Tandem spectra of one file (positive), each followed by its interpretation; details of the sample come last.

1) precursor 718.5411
577.520 100 C37H69O4+
575.503 47 C37H67O4+
578.519 32
83.089 12
576.491 10
390.731 10
266.252 9
121.127 8
260.163 8 C16H22NO2+
97.102 8 C7H13+
716.453 8
95.087 7 C7H11+
177.163 7 C13H21+
151.148 7 C11H19+
339.287 7 C21H39O3+
124.148 7
216.056 7
221.230 7
282.285 7
81.068 6 C6H9+
579.524 6
267.262 6
289.246 6
334.910 6
239.231 6
328.409 6
673.740 5
313.270 5 C19H37O3+
Result: C39H77NO8P+; most likely C39H76NO8P as [M+H]+. No structure assigned. Likely class: Glycerophospholipids. RT = 6.6 min

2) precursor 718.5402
577.517 100 C37H69O4+
578.518 70
575.505 30 C37H67O4+
576.530 12
579.530 11
97.100 8 C7H13+
85.094 8
121.106 7
67.054 7 C5H7+
265.250 7 C18H33O+
282.280 7 C18H36NO+
147.116 6 C11H15+
260.161 6
423.219 6
425.136 6
340.298 6 C24H38N+
360.181 6
125.137 6
165.157 6
382.846 6
239.248 6
137.141 5
258.263 5
339.285 5
237.219 5 C16H29O+
313.303 5
83.089 5
152.153 5
Result: C39H77NO8P+; most likely C39H76NO8P as [M+H]+. No structure assigned. Likely class: Glycerophospholipids. RT = 6.6 min

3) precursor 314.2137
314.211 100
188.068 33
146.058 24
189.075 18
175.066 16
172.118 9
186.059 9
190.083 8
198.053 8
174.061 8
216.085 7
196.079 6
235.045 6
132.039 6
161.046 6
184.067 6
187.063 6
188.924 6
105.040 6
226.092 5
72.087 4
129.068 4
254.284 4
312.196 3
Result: Ion formula probably C20H28NO2+. This scan alone may not settle the call. RT = 6.6 min

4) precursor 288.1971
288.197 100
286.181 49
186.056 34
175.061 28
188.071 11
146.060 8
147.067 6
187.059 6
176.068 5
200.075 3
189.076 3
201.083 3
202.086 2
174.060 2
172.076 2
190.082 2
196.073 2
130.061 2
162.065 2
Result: The ion is C18H26NO2+. RT = 6.6 min

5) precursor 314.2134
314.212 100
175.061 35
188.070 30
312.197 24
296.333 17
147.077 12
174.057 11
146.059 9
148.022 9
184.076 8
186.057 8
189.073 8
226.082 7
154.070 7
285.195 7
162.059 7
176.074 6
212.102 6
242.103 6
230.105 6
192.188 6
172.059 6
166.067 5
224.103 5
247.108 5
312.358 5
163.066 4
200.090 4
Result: Ion formula probably C20H28NO2+. RT = 6.6 min

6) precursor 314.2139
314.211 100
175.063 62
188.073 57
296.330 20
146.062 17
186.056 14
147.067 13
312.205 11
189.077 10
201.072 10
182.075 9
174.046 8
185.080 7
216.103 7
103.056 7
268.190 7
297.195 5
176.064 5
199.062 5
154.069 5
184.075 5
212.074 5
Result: Ion formula probably C20H28NO2+. This scan alone may not settle the call. RT = 6.6 min

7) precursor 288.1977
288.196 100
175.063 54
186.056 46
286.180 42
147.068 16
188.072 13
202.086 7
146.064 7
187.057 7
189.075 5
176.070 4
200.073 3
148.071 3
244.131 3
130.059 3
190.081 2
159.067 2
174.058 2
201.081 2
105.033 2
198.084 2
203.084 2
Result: The ion is C18H26NO2+. RT = 6.7 min

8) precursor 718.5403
577.517 100 C37H69O4+
575.503 28 C37H67O4+
576.502 24 C36H66NO4+
578.521 16
265.253 14 C18H33O+
282.275 12
308.297 10 C20H38NO+
239.236 10 C16H31O+
237.224 9
129.989 8
579.532 7
149.130 7
280.265 7 C18H34NO+
339.285 7
266.252 6
594.037 6
601.283 6
83.083 6
125.094 5
109.102 5 C8H13+
99.084 5
314.208 5
411.345 5 C25H47O4+
97.121 5
135.117 5 C10H15+
178.166 5
197.053 5
143.154 4
Result: Probably PE 34:1, C39H76NO8P, as [M+H]+. RT = 6.5 min

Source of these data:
Organism or sample type: Pseudomonas aeruginosa
MS platform: microTOF LC
Study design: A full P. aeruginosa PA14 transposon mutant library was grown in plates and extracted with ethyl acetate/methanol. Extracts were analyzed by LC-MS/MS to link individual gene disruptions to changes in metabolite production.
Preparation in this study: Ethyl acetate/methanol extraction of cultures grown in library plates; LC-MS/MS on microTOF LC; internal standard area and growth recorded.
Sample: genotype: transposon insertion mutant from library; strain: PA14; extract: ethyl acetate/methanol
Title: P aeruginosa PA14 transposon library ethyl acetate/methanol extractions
